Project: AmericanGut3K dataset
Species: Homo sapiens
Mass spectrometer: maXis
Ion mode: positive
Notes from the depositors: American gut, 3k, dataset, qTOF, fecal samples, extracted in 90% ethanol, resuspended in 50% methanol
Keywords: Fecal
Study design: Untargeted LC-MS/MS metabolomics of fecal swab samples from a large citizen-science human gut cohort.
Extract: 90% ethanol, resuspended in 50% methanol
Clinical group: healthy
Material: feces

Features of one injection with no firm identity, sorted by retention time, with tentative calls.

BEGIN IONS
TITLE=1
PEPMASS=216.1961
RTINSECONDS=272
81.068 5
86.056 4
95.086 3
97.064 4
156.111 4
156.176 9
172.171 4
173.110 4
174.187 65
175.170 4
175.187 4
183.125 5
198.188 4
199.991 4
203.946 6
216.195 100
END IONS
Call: The ion is C12H26NO2+. A better scan would help confirm this.

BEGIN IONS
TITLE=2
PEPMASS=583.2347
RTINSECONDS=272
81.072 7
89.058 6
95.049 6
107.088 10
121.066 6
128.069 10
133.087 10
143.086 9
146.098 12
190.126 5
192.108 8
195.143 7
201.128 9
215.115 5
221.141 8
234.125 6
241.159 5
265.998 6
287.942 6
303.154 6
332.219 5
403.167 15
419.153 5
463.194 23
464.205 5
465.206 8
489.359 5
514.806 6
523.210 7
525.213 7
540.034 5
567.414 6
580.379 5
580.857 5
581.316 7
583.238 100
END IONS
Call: Tentative composition C28H39O13+. A better scan would help confirm this.

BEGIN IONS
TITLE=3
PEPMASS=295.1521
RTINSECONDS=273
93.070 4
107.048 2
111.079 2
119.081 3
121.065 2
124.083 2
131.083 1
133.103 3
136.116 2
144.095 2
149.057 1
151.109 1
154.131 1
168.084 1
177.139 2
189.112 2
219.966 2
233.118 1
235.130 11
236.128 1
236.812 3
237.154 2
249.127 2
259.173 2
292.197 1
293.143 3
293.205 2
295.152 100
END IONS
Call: Tentative composition C14H24NaO5+. A better scan would help confirm this.

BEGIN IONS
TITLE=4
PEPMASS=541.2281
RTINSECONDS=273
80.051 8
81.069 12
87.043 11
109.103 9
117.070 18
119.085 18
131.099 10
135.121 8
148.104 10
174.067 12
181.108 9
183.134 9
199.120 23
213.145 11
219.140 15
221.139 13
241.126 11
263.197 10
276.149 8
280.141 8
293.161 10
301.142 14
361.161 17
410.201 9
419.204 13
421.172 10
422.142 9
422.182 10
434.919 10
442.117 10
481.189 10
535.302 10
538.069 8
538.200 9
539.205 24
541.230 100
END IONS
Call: Tentative composition C26H37O12+.

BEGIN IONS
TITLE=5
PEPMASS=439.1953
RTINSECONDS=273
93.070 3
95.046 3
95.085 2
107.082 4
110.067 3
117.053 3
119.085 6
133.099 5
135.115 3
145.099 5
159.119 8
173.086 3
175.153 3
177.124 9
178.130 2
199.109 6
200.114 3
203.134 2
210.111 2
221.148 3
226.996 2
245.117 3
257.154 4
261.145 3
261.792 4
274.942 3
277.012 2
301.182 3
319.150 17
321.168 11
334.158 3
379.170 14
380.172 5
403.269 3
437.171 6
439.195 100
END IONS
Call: Tentative composition C20H32NaO9+. A better scan would help confirm this. (p = 0.82).
Peak assignments: m/z 93.070 C7H9+; m/z 95.046 C4H8NaO+; m/z 95.085 C7H11+; m/z 119.085 C9H11+; m/z 199.109 C12H16NaO+; m/z 257.154 C17H21O2+; m/z 261.145 C14H22NaO3+; m/z 319.150 C16H24NaO5+; m/z 379.170 C18H28NaO7+ (loss of C2H4O2); m/z 439.195 precursor

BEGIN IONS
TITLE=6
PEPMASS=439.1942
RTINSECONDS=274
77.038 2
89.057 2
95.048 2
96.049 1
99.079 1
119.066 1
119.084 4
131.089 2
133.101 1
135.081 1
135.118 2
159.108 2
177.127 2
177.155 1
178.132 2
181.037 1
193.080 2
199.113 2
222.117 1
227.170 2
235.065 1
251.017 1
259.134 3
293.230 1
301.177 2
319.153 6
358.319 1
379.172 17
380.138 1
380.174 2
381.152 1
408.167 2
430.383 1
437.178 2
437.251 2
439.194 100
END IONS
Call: Tentative composition C20H32NaO9+. (p = 0.60).
Peak assignments: m/z 77.038 C6H5+; m/z 119.084 C9H11+; m/z 135.081 C9H11O+; m/z 177.127 C12H17O+; m/z 251.017 C9H8NaO7+; m/z 301.177 C17H26NaO3+; m/z 319.153 C18H23O5+; m/z 379.172 C18H28NaO7+ (loss of C2H4O2); m/z 439.194 precursor

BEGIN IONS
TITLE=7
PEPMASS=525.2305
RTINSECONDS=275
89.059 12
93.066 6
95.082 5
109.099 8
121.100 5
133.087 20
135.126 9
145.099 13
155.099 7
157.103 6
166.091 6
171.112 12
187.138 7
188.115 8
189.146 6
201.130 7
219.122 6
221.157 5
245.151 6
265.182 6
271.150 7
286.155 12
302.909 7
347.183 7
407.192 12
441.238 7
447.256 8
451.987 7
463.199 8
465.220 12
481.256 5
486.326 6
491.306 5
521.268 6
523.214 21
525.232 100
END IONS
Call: Tentative composition C24H38NaO11+. A better scan would help confirm this.

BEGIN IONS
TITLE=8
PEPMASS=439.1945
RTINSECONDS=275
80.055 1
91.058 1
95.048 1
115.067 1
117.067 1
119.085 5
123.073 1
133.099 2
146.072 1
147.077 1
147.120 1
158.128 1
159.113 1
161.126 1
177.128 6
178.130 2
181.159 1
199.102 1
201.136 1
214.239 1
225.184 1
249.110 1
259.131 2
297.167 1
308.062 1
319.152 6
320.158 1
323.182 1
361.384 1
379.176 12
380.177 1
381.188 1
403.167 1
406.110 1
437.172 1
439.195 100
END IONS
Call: The ion is C20H32NaO9+. A better scan would help confirm this. (p = 0.93).
Peak assignments: m/z 95.048 C4H8NaO+; m/z 119.085 C9H11+; m/z 147.077 C8H12NaO+; m/z 177.128 C12H17O+; m/z 181.159 C12H21O+; m/z 225.184 C14H25O2+; m/z 259.131 C14H20NaO3+; m/z 323.182 C16H28NaO5+; m/z 379.176 C20H27O7+ (loss of H5NaO2); m/z 439.195 precursor
